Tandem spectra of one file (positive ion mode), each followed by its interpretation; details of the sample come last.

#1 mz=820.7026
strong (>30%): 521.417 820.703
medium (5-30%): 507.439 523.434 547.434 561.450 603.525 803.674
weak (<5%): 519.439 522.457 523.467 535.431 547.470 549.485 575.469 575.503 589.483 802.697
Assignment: Ion formula probably C50H94NO7+. (p = 0.85). RT 8.6 min.
Peaks: 820.703 = C50H94NO7+ precursor | 803.674 = C50H91O7+ (NH3 lost) | 802.697 = C50H92NO6+ (H2O lost) | 603.525 = C38H69NO4+• | 589.483 = C37H65O5+ | 575.503 = C37H67O4+ | 575.469 = C36H63O5+ | 561.450 = C35H61O5+ | 547.470 = C35H63O4+ | 547.434 = C34H59O5+ | 523.434 = C32H59O5+ | 519.439 = C33H59O4+ | 507.439 = C32H59O4+

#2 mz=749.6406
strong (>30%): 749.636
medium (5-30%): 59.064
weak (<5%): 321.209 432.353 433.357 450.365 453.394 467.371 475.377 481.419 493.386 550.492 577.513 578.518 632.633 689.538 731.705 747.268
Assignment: The ion is C45H85N2O6+. This ion alone may not settle the call. RT 8.8 min.

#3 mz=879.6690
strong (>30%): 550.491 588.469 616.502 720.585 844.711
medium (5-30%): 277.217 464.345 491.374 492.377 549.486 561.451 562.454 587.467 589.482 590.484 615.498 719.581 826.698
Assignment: The ion is C53H92NaO8+. Class: Glycerolipids. This ion alone may not settle the call. (p = 0.96). RT 8.3 min.
Peaks: 277.217 = C18H29O2+

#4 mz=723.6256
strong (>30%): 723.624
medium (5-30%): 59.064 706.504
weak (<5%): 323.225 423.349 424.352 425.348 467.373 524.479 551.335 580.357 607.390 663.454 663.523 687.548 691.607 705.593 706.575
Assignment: The ion is C43H83N2O6+. This ion alone may not settle the call. RT 8.7 min.

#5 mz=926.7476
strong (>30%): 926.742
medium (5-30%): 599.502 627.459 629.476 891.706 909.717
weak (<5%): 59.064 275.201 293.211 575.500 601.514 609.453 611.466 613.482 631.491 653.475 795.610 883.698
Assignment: Ion formula probably C57H100NO8+. RT 8.8 min.
Peaks: 926.742 = C57H100NO8+ precursor | 909.717 = C57H97O8+ (NH3 lost) | 891.706 = C57H95O7+ (H2O + NH3 lost) | 883.698 = C55H95O8+ (C2H5N lost) | 795.610 = C50H83O7+ (C7H17NO lost) | 653.475 = C41H65O6+ | 631.491 = C39H67O6+ | 629.476 = C39H65O6+ | 627.459 = C39H63O6+ | 613.482 = C39H65O5+ | 611.466 = C39H63O5+ | 609.453 = C39H61O5+ | 599.502 = C39H67O4+ | 293.211 = C18H29O3+ | 275.201 = C18H27O2+

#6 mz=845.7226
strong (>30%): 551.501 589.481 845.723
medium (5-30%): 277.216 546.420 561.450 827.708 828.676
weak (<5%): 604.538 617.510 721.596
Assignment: Ion formula probably C53H97O7+. (p = 0.64). RT 8.7 min.
Peaks: 845.723 = C53H97O7+ precursor | 721.596 = C44H81O7+ (C9H16 lost) | 589.481 = C37H65O5+ | 561.450 = C35H61O5+ | 551.501 = C35H67O4+ | 277.216 = C18H29O2+

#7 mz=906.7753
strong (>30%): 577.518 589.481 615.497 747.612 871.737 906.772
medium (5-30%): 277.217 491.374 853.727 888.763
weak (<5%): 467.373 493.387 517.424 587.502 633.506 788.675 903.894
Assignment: The ion is C55H104NO8+. (p = 0.99). RT 8.7 min.
Peaks: 906.772 = C55H104NO8+ precursor | 888.763 = C55H102NO7+ (H2O lost) | 871.737 = C55H99O7+ (H2O + NH3 lost) | 853.727 = C55H97O6+ (2 H2O + NH3 lost) | 788.675 = C49H90NO6+ (C6H14O2 lost) | 747.612 = C46H83O7+ (C9H21NO lost) | 633.506 = C39H69O6+ | 589.481 = C37H65O5+ | 587.502 = C38H67O4+ | 577.518 = C37H69O4+ | 517.424 = C33H57O4+ | 493.387 = C30H53O5+ | 491.374 = C30H51O5+ | 467.373 = C28H51O5+ | 277.217 = C18H29O2+

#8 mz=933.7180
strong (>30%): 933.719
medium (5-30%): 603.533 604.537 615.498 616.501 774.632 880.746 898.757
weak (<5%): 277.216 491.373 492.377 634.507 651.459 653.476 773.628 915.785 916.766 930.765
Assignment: Ion formula probably C57H98NaO8+. This ion alone may not settle the call. (p = 0.90). RT 8.7 min.
Peaks: 933.719 = C57H98NaO8+ precursor | 277.216 = C18H29O2+

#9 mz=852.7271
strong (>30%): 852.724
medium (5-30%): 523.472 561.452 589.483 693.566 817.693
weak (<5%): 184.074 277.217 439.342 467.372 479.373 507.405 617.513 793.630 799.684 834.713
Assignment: Ion formula probably C51H98NO8+. RT 8.3 min.
Peaks: 852.724 = C51H98NO8+ precursor | 817.693 = C51H93O7+ (H2O + NH3 lost) | 799.684 = C51H91O6+ (2 H2O + NH3 lost) | 693.566 = C42H77O7+ (C9H21NO lost) | 523.472 = C33H63O4+ | 507.405 = C31H55O5+ | 479.373 = C29H51O5+ | 467.372 = C28H51O5+ | 439.342 = C26H47O5+ | 277.217 = C18H29O2+

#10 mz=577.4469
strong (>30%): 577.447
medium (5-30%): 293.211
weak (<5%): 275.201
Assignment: Formula candidates: C35H61O6+ (score 0.57, explains 52%). The first would be C35H60O6 as [M+H]+. If C35H61O6+: fragment formulas: 293.211 C18H29O3+, 275.201 C18H27O2+. RT 8.5 min.

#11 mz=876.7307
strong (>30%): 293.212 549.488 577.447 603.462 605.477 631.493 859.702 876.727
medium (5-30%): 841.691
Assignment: Ion formula probably C53H98NO8+. RT 8.6 min.
Peaks: 876.727 = C53H98NO8+ precursor | 859.702 = C53H95O8+ (NH3 lost) | 841.691 = C53H93O7+ (H2O + NH3 lost) | 631.493 = C39H67O6+ | 605.477 = C37H65O6+ | 603.462 = C37H63O6+ | 577.447 = C35H61O6+ | 549.488 = C35H65O4+ | 293.212 = C18H29O3+

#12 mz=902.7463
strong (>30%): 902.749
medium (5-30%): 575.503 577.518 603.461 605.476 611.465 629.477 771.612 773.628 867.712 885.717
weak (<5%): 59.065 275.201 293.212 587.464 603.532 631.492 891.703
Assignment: Ion formula probably C55H100NO8+. RT 9.1 min.
Peaks: 902.749 = C55H100NO8+ precursor | 885.717 = C55H97O8+ (NH3 lost) | 867.712 = C55H95O7+ (H2O + NH3 lost) | 773.628 = C48H85O7+ (C7H15NO lost) | 771.612 = C48H83O7+ (C7H17NO lost) | 631.492 = C39H67O6+ | 629.477 = C39H65O6+ | 605.476 = C37H65O6+ | 603.532 = C39H71O4+ | 603.461 = C37H63O6+ | 577.518 = C37H69O4+ | 575.503 = C37H67O4+ | 293.212 = C18H29O3+ | 275.201 = C18H27O2+

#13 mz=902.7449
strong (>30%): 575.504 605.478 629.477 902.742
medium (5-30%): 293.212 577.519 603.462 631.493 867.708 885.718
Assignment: Ion formula probably C55H100NO8+. RT 8.7 min.
Peaks: 902.742 = C55H100NO8+ precursor | 885.718 = C55H97O8+ (NH3 lost) | 867.708 = C55H95O7+ (H2O + NH3 lost) | 631.493 = C39H67O6+ | 629.477 = C39H65O6+ | 605.478 = C37H65O6+ | 603.462 = C37H63O6+ | 577.519 = C37H69O4+ | 575.504 = C37H67O4+ | 293.212 = C18H29O3+

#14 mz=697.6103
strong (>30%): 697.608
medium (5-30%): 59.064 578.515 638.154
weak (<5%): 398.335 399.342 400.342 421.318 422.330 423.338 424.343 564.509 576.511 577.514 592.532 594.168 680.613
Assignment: Ion formula probably C41H81N2O6+. This ion alone may not settle the call. RT 8.6 min.

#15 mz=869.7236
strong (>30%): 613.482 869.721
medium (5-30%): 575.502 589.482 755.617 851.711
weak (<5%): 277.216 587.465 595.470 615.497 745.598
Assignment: Ion formula probably C55H97O7+. RT 8.4 min.
Peaks: 869.721 = C55H97O7+ precursor | 851.711 = C55H95O6+ (H2O lost) | 755.617 = C48H83O6+ (C7H14O lost) | 745.598 = C46H81O7+ (C9H16 lost) | 615.497 = C39H67O5+ | 613.482 = C39H65O5+ | 595.470 = C39H63O4+ | 589.482 = C37H65O5+ | 587.465 = C37H63O5+ | 575.502 = C37H67O4+ | 277.216 = C18H29O2+

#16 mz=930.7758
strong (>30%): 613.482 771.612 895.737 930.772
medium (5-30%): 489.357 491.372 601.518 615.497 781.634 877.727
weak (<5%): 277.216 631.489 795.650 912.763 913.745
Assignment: Likely formula C57H100O8 ([M+NH4]+, ion C57H104NO8+). Class: Glycerolipids. (p = 0.94). RT 8.5 min.
Peaks: 930.772 = C57H104NO8+ precursor | 913.745 = C57H101O8+ (NH3 lost) | 912.763 = C57H102NO7+ (H2O lost) | 895.737 = C57H99O7+ (H2O + NH3 lost) | 877.727 = C57H97O6+ (2 H2O + NH3 lost) | 771.612 = C48H83O7+ (C9H21NO lost) | 615.497 = C39H67O5+ | 613.482 = C39H65O5+ | 601.518 = C39H69O4+ | 491.372 = C30H51O5+ | 489.357 = C30H49O5+ | 277.216 = C18H29O2+

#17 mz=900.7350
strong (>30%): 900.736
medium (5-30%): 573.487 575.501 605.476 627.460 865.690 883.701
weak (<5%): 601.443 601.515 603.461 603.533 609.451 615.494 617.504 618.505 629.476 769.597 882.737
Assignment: Ion formula probably C55H98NO8+. RT 8.8 min.
Peaks: 900.736 = C55H98NO8+ precursor | 883.701 = C55H95O8+ (NH3 lost) | 865.690 = C55H93O7+ (H2O + NH3 lost) | 769.597 = C48H81O7+ (C7H17NO lost) | 629.476 = C39H65O6+ | 627.460 = C39H63O6+ | 617.504 = C38H67NO5+• | 605.476 = C37H65O6+ | 603.533 = C39H71O4+ | 603.461 = C37H63O6+ | 601.443 = C37H61O6+ | 575.501 = C37H67O4+ | 573.487 = C37H65O4+

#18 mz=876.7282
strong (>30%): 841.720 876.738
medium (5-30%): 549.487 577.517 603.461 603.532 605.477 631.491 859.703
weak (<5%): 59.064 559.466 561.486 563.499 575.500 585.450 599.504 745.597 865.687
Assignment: Ion formula probably C53H98NO8+. Class: Glycerolipids. (p = 0.85). RT 9.0 min.
Peaks: 876.738 = C53H98NO8+ precursor | 859.703 = C53H95O8+ (NH3 lost) | 841.720 = C53H95NO6+• | 745.597 = C46H81O7+ (C7H17NO lost) | 631.491 = C39H67O6+ | 605.477 = C37H65O6+ | 603.532 = C39H71O4+ | 603.461 = C37H63O6+ | 599.504 = C39H67O4+ | 577.517 = C37H69O4+ | 561.486 = C36H65O4+ | 549.487 = C35H65O4+

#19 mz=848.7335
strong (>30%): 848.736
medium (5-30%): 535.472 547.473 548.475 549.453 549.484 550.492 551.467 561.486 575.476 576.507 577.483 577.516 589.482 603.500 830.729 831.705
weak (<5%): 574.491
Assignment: Ion formula probably C52H98NO7+. (p = 0.55). RT 9.0 min.
Peaks: 848.736 = C52H98NO7+ precursor | 831.705 = C52H95O7+ (NH3 lost) | 603.500 = C38H67O5+ | 589.482 = C37H65O5+ | 561.486 = C36H65O4+ | 551.467 = C34H63O5+ | 549.453 = C34H61O5+ | 547.473 = C35H63O4+ | 535.472 = C34H63O4+

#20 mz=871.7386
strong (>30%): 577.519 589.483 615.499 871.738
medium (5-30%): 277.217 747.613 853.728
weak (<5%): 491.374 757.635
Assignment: Ion formula probably C55H99O7+. RT 8.7 min.
Peaks: 871.738 = C55H99O7+ precursor | 853.728 = C55H97O6+ (H2O lost) | 757.635 = C48H85O6+ (C7H14O lost) | 747.613 = C46H83O7+ (C9H16 lost) | 615.499 = C39H67O5+ | 589.483 = C37H65O5+ | 577.519 = C37H69O4+ | 491.374 = C30H51O5+ | 277.217 = C18H29O2+

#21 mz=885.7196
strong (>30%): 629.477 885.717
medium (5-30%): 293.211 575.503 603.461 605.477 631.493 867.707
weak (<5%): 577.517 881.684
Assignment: Ion formula probably C55H97O8+. RT 8.6 min.
Peaks: 885.717 = C55H97O8+ precursor | 867.707 = C55H95O7+ (H2O lost) | 631.493 = C39H67O6+ | 629.477 = C39H65O6+ | 605.477 = C37H65O6+ | 603.461 = C37H63O6+ | 577.517 = C37H69O4+ | 575.503 = C37H67O4+ | 293.211 = C18H29O3+

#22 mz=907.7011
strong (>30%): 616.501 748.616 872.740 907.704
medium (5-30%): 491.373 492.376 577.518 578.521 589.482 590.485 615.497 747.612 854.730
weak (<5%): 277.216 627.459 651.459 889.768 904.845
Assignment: The ion is C55H96NaO8+. Class: Glycerolipids. This ion alone may not settle the call. (p = 0.97). RT 8.6 min.
Peaks: 907.704 = C55H96NaO8+ precursor | 651.459 = C39H64NaO6+ | 627.459 = C37H64NaO6+ | 277.216 = C18H29O2+

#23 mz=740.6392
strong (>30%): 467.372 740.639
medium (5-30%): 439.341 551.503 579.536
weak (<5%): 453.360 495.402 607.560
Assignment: Ion formula probably C44H86NO7+. RT 8.3 min.
Peaks: 740.639 = C44H86NO7+ precursor | 579.536 = C37H71O4+ (C7H15NO3 lost) | 551.503 = C35H67O4+ (C9H19NO3 lost) | 467.372 = C28H51O5+ | 453.360 = C27H49O5+ | 439.341 = C26H47O5+

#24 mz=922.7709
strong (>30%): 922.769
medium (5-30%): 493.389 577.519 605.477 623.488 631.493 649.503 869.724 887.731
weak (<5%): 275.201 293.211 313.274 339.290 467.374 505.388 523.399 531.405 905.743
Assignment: Ion formula probably C55H104NO9+. RT 8.6 min.
Peaks: 922.769 = C55H104NO9+ precursor | 905.743 = C55H101O9+ (NH3 lost) | 887.731 = C55H99O8+ (H2O + NH3 lost) | 869.724 = C55H97O7+ (2 H2O + NH3 lost) | 649.503 = C39H69O7+ | 623.488 = C37H67O7+ | 605.477 = C37H65O6+ | 577.519 = C37H69O4+ | 523.399 = C31H55O6+ | 505.388 = C31H53O5+ | 493.389 = C30H53O5+ | 467.374 = C28H51O5+ | 339.290 = C21H39O3+ | 313.274 = C19H37O3+ | 293.211 = C18H29O3+ | 275.201 = C18H27O2+

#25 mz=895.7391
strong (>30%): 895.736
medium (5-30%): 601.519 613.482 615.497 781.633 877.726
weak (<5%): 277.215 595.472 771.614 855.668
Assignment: Ion formula probably C57H99O7+. RT 8.5 min.
Peaks: 895.736 = C57H99O7+ precursor | 877.726 = C57H97O6+ (H2O lost) | 781.633 = C50H85O6+ (C7H14O lost) | 771.614 = C48H83O7+ (C9H16 lost) | 615.497 = C39H67O5+ | 613.482 = C39H65O5+ | 601.519 = C39H69O4+ | 595.472 = C39H63O4+ | 277.215 = C18H29O2+

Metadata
Species: Homo sapiens
Study design: Lipidomics of subcutaneous white adipose tissue biopsies from patients carrying different hormone-sensitive lipase (HSL) variants. The design compares wild type, heterozygous and knockout HSL carriers.
Method: QTOF positive mode
Material: white subcutaneous adipose tissue
Title: Metabolomics Workbench ST000662 - GNPS - Lipidomics of hormone-sensitive lipase variants
Accession: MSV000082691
